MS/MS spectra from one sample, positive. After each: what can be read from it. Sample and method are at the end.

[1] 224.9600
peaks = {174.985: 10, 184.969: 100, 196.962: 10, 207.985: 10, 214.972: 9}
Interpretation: Reads as inorganic or metal-containing ion. tR 14.2 min.

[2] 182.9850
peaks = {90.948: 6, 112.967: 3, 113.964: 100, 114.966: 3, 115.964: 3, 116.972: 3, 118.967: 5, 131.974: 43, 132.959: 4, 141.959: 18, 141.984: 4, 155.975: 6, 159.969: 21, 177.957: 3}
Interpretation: Reads as inorganic or metal-containing ion. tR 15.0 min.

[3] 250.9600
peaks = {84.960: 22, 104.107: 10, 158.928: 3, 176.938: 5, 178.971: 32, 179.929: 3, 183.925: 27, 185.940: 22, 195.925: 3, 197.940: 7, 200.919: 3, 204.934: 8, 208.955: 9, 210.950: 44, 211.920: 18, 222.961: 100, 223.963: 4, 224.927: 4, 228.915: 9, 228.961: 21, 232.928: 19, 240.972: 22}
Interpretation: Reads as inorganic or metal-containing ion. tR 14.2 min.

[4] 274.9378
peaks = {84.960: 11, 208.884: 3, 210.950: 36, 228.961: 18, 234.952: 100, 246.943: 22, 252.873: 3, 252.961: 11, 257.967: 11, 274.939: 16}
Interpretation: Reads as inorganic or metal-containing ion. tR 15.0 min.

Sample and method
Source given for the study: environmental samples
MS platform: Q Exactive
Preparation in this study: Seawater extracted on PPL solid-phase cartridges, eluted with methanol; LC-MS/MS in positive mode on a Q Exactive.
Material: seawater dissolved organic matter
Extract: PPL solid-phase extraction
Method: positive mode
Study: Marine DOM Hawaii K-Bay Survey
Keywords: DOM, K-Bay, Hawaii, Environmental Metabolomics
